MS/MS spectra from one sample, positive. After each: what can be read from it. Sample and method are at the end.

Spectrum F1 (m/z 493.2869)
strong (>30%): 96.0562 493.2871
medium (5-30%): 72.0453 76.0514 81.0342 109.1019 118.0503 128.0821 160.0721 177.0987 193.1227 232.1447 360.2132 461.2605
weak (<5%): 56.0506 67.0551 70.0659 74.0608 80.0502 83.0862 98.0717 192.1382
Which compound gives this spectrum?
Precursor loses CH4O to 461.2605. By mass alone: 128.0821 C5H10N3O+, 118.0503 C4H8NO3+, 109.1019 C8H13+, 98.0717 C4H8N3+, 96.0562 C4H6N3+, 83.0862 C6H11+, 81.0342 C5H5O+, 80.0502 C5H6N+. CE 27.5.

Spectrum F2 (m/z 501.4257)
strong (>30%): 256.1905 [C14H26NO3+] 501.4261 [precursor]
medium (5-30%): 69.0707 [C5H9+] 81.0706 [C6H9+] 83.0860 [C6H11+] 93.0707 [C7H9+] 107.0860 [C8H11+] 149.1326 [C11H17+] 166.1589 [C11H20N+] 167.1434 [C11H19O+] 212.1646 [C12H22NO2+] 238.1800 [C14H24NO2+] 239.1636 [C14H23O3+]
weak (<5%): 67.0550 [C5H7+] 95.0860 [C7H11+] 97.0654 [C6H9O+] 114.0917 [C6H12NO+] 121.1018 [C9H13+] 184.1694 [C11H22NO+] 242.2481 [C15H32NO+]
What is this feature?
Tentative composition C28H57N2O5+. CE 27.5.

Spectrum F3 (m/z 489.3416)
strong (>30%): 69.0707 [C5H9+] 81.0706 [C6H9+] 93.0705 [C7H9+] 95.0861 [C7H11+] 99.0810 [C6H11O+] 107.0859 [C8H11+] 109.1016 [C8H13+] 119.0858 [C9H11+] 121.1014 [C9H13+] 149.1324 [C11H17+] 177.1638 [C13H21+] 213.1848 [C13H25O2+] 309.2787 [C20H37O2+ loss of C6H12O6] 471.3456
medium (5-30%): 67.0551 [C5H7+] 85.0291 [C4H5O2+] 85.0654 [C5H9O+] 123.1170 [C9H15+] 135.1169 [C10H15+] 137.1327 [C10H17+] 195.1746 [C13H23O+] 291.2679 [C20H35O+ loss of C6H14O7]
Which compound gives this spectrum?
Likely formula C26H48O8 ([M+H]+, ion C26H49O8+). CE 27.5.

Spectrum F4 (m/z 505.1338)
strong (>30%): 301.0705 [C16H13O6+]
medium (5-30%): 69.0343 [C4H5O+] 81.0343 [C5H5O+] 109.0288 [C6H5O2+]
weak (<5%): 127.0392 [C6H7O3+]
What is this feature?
[M+H]+ of C24H24O12; a weak lead is Rhamnocitrin 3-(6''-acetylglucoside), COc1cc(O)c2c(=O)c(OC3OC(COC(C)=O)C(O)C(O)C3O)c(-c3ccc(O)cc3)oc2c1 or something close to it. Likely class: Flavonoids. CE 27.5.
Possible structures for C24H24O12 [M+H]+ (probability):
  Rhamnocitrin 3-(6''-acetylglucoside), COc1cc(O)c2c(=O)c(OC3OC(COC(C)=O)C(O)C(O)C3O)c(-c3ccc(O)cc3)oc2c1: 0.24
  COc1ccc(-c2oc3cc(O)cc(O)c3c(=O)c2OC2OC(COC(C)=O)C(O)C(O)C2O)cc1 (in silico): 0.03
  none of these: 0.73

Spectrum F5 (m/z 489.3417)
strong (>30%): 69.0707 [C5H9+] 81.0706 [C6H9+] 85.0654 [C5H9O+] 95.0860 [C7H11+] 99.0809 [C6H11O+] 107.0860 [C8H11+] 109.1016 [C8H13+] 121.1014 [C9H13+] 123.1170 [C9H15+] 149.1328 [C11H17+] 213.1851 [C13H25O2+] 309.2787 [C20H37O2+ loss of C6H12O6] 327.2893 [C20H39O3+ loss of C6H10O5]
medium (5-30%): 67.0551 [C5H7+] 83.0862 [C6H11+] 85.0292 [C4H5O2+] 93.0705 [C7H9+] 97.1017 [C7H13+] 135.1169 [C10H15+] 137.1327 [C10H17+] 163.1481 [C12H19+] 177.1638 [C13H21+]
Best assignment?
Likely formula C26H48O8 ([M+H]+, ion C26H49O8+). CE 27.5.

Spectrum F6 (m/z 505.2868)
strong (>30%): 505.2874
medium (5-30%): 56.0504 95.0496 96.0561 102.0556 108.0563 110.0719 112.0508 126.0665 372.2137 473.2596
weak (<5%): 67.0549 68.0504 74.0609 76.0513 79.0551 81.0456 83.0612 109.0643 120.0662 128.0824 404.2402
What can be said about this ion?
By mass alone: 128.0824 C5H10N3O+, 126.0665 C5H8N3O+, 120.0662 C4H10NO3+, 112.0508 C4H6N3O+, 110.0719 C5H8N3+, 102.0556 C4H8NO2+, 96.0561 C4H6N3+, 95.0496 C6H7O+, 67.0549 C5H7+. Commonly read as 110.0719 (histidine immonium), though other structures fit. CE 27.5.

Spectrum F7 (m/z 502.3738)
strong (>30%): 71.0863 [C5H11+] 89.0603 121.0651 [C8H9O+] 359.2059 [C18H31O7+ loss of C9H21N] 485.3474 [C27H49O7+ loss of NH3] 502.3702 [precursor]
medium (5-30%): 57.0709 [C4H9+] 85.1020 [C6H13+] 93.0707 [C7H9+] 133.0861 147.0806 [C10H11O+] 165.0909 [C10H13O2+] 247.2054 [C17H27O+] 291.2309
weak (<5%): 87.0445 [C4H7O2+] 135.0812 [C9H11O+] 177.1118
Best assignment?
[M+NH4]+ of C27H48O7; a weak lead is CCCCCCCCCc1ccc(OCCOCCOCCOCCOCCOCCO)cc1 or something close to it. Likely class: Benzene and substituted derivatives. CE 27.5.
Possible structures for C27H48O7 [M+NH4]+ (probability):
  CCCCCCC(C)(C)c1ccc(OCCOCCOCCOCCOCCOCCO)cc1: 0.21
  CCCCCCCCCc1ccc(OCCOCCOCCOCCOCCOCCO)cc1: 0.14
  none of these: 0.65

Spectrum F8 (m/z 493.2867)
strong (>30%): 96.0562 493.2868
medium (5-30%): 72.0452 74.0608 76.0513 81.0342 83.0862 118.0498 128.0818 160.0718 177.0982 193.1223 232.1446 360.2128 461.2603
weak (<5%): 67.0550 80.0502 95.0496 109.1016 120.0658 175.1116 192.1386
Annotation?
Precursor loses CH4O to 461.2603. By mass alone: 128.0818 C5H10N3O+, 120.0658 C4H10NO3+, 118.0498 C4H8NO3+, 109.1016 C8H13+, 96.0562 C4H6N3+, 95.0496 C6H7O+, 83.0862 C6H11+, 81.0342 C5H5O+, 80.0502 C5H6N+. CE 27.5.

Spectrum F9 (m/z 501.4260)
strong (>30%): 256.1906 [C14H26NO3+] 501.4265 [precursor]
medium (5-30%): 69.0706 [C5H9+] 81.0706 [C6H9+] 83.0862 [C6H11+] 149.1325 [C11H17+] 166.1590 [C11H20N+] 167.1433 [C11H19O+] 212.1646 [C12H22NO2+] 238.1802 [C14H24NO2+] 239.1642 [C14H23O3+]
weak (<5%): 67.0550 [C5H7+] 93.0706 [C7H9+] 97.0654 [C6H9O+] 107.0861 [C8H11+] 111.0809 [C7H11O+] 184.1699 [C11H22NO+]
Identity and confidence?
Tentative composition C28H57N2O5+. CE 27.5.

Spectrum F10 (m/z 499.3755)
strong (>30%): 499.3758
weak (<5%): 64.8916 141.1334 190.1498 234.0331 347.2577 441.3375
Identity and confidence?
Likely formula C30H52O4 ([M+Na]+, ion C30H52NaO4+). CE 27.5.

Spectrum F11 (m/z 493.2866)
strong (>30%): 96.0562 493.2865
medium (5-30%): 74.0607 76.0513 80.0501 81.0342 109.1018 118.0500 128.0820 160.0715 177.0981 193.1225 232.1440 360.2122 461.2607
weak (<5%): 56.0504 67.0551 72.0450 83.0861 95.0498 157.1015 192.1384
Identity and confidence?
Precursor loses CH4O to 461.2607. By mass alone: 157.1015 C12H13+, 128.0820 C5H10N3O+, 118.0500 C4H8NO3+, 109.1018 C8H13+, 96.0562 C4H6N3+, 95.0498 C6H7O+, 83.0861 C6H11+, 80.0501 C5H6N+, 74.0607 C3H8NO+, 72.0450 C3H6NO+. CE 27.5.

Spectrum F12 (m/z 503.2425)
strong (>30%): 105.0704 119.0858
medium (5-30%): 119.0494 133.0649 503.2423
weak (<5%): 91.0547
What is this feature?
Formula candidates: C31H35O6+ 0.81; C23H39N2O8S+ 0.10. Under C31H35O6+: fragment formulas: 133.0649 C9H9O+, 119.0858 C9H11+, 119.0494 C8H7O+, 105.0704 C8H9+, 91.0547 C7H7+. CE 27.5.

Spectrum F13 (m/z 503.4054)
strong (>30%): 214.1438 [C11H20NO3+] 503.4060 [precursor]
medium (5-30%): 83.0862 [C6H11+] 97.1016 [C7H13+] 99.0447 [C5H7O2+] 107.0859 [C8H11+] 124.1127 [C8H14N+] 125.0963 [C8H13O+] 135.0805 [C9H11O+] 142.1227 [C8H16NO+] 152.1071 [C9H14NO+] 153.0913 [C9H13O2+] 170.1175 [C9H16NO2+] 197.1174 [C11H17O3+]
weak (<5%): 67.0551 [C5H7+] 242.2492 [C15H32NO+]
What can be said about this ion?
Tentative composition C27H55N2O6+. CE 27.5.

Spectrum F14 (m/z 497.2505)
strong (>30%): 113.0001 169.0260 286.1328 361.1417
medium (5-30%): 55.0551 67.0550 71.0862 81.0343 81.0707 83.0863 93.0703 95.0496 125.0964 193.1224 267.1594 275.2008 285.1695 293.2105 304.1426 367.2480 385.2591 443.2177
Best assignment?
By mass alone: 125.0964 C8H13O+, 95.0496 C6H7O+, 93.0703 C7H9+, 71.0862 C5H11+. CE 27.5.

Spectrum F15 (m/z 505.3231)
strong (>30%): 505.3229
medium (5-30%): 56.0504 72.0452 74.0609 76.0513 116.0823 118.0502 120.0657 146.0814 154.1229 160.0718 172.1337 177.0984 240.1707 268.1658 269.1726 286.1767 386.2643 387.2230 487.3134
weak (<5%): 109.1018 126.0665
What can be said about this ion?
Precursor loses H2O to 487.3134. By mass alone: 172.1337 C9H18NO2+, 154.1229 C9H16NO+, 146.0814 C6H12NO3+, 126.0665 C5H8N3O+, 120.0657 C4H10NO3+, 118.0502 C4H8NO3+, 116.0823 C4H10N3O+, 109.1018 C8H13+. CE 27.5.

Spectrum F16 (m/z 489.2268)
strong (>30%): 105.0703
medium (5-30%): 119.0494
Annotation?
Formula candidates: C30H33O6+ 0.88. Under C30H33O6+: peaks explained: 119.0494 C8H7O+, 105.0703 C8H9+. CE 27.5.

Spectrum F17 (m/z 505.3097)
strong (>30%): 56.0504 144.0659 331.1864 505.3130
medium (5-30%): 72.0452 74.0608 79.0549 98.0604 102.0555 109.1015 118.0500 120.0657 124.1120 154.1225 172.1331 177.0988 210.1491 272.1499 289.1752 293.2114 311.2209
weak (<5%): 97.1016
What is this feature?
By mass alone: 172.1331 C9H18NO2+, 144.0659 C6H10NO3+, 124.1120 C8H14N+, 120.0657 C4H10NO3+, 118.0500 C4H8NO3+, 109.1015 C8H13+, 102.0555 C4H8NO2+, 98.0604 C5H8NO+, 79.0549 C6H7+. CE 27.5.

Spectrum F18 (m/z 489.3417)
strong (>30%): 69.0708 [C5H9+] 81.0707 [C6H9+] 83.0863 [C6H11+] 85.0656 [C5H9O+] 93.0704 [C7H9+] 95.0861 [C7H11+] 97.0652 [C6H9O+] 105.0702 [C8H9+] 107.0861 [C8H11+] 109.1014 [C8H13+] 121.1016 [C9H13+] 123.1171 [C9H15+] 135.1170 [C10H15+] 149.1327 [C11H17+] 291.2673 309.2793 [C20H37O2+ loss of C6H12O6] 327.2885
medium (5-30%): 67.0550 [C5H7+] 85.0291 [C4H5O2+] 119.0857 [C9H11+] 137.1327 [C10H17+] 163.1481 [C12H19+]
Best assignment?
Likely formula C26H48O8 ([M+H]+, ion C26H49O8+). CE 27.5.

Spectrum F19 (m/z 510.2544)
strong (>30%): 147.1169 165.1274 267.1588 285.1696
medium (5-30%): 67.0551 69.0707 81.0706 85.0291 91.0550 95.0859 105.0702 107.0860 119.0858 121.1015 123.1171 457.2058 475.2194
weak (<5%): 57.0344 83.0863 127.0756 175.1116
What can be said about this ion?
Formula candidates: C22H40NO12+ 0.88. If right, neutral C22H36O12, [M+NH4]+. Under C22H40NO12+: assigned ions: 475.2194 C22H35O11+, 285.1696 C15H25O5+, 267.1588 C15H23O4+, 175.1116 C12H15O+, 165.1274 C11H17O+, 147.1169 C11H15+, 127.0756 C7H11O2+, 123.1171 C9H15+, 121.1015 C9H13+, 119.0858 C9H11+, 107.0860 C8H11+, 105.0702 C8H9+, 95.0859 C7H11+, 91.0550 C7H7+, 85.0291 C4H5O2+, 83.0863 C6H11+, 81.0706 C6H9+, 69.0707 C5H9+, 67.0551 C5H7+, 57.0344 C3H5O+. CE 27.5.

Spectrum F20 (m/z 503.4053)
strong (>30%): 214.1438 [C11H20NO3+] 503.4060 [precursor]
medium (5-30%): 97.1017 [C7H13+] 107.0859 [C8H11+] 124.1123 [C8H14N+] 125.0963 [C8H13O+] 135.0808 [C9H11O+] 142.1226 [C8H16NO+] 153.0914 [C9H13O2+] 170.1175 [C9H16NO2+] 197.1175 [C11H17O3+]
weak (<5%): 83.0861 [C6H11+] 99.0445 [C5H7O2+] 109.1018 [C8H13+]
Identity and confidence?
Tentative composition C27H55N2O6+. CE 27.5.

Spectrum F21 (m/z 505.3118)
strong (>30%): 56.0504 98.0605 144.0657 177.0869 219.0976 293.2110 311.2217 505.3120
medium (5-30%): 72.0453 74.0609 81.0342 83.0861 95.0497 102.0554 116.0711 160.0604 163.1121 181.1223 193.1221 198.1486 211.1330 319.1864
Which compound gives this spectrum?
Formula candidates: C24H45N2O9+ 0.80. If right, neutral C24H44N2O9, [M+H]+. Under C24H45N2O9+: fragment formulas: 319.1864 C14H27N2O6+, 311.2217 C18H31O4+, 293.2110 C18H29O3+, 219.0976 C8H15N2O5+, 211.1330 C12H19O3+, 198.1486 C11H20NO2+, 193.1221 C12H17O2+, 181.1223 C11H17O2+, 177.0869 C6H13N2O4+, 163.1121 C11H15O+, 160.0604 C6H10NO4+, 144.0657 C6H10NO3+, 116.0711 C5H10NO2+, 102.0554 C4H8NO2+, 98.0605 C5H8NO+, 95.0497 C6H7O+, 83.0861 C6H11+, 81.0342 C5H5O+, 74.0609 C3H8NO+, 72.0453 C3H6NO+, 56.0504 C3H6N+. CE 27.5.

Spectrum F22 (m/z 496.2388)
strong (>30%): 85.0291 [C4H5O2+] 85.1018 [C6H13+] 113.0964 [C7H13O+] 213.1485 [C12H21O3+] 231.1590 [C12H23O4+]
medium (5-30%): 71.0863 [C5H11+] 79.0550 [C6H7+] 81.0707 [C6H9+] 93.0704 [C7H9+] 95.0862 [C7H11+] 99.0810 [C6H11O+] 109.0287 [C6H5O2+] 127.0393 [C6H7O3+] 135.1169 [C10H15+] 147.1170 [C11H15+] 149.1323 [C11H17+] 151.1120 [C10H15O+] 167.1431 [C11H19O+] 195.1379 [C12H19O2+] 285.1696 [C15H25O5+] 425.1804 [C21H29O9+ loss of H9NO3] 443.1902
Best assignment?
Likely formula C21H34O12 ([M+NH4]+, ion C21H38NO12+). CE 27.5.

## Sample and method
Source given for the study: Astragalus membranaceus
Acquired on: Q Exactive
Project: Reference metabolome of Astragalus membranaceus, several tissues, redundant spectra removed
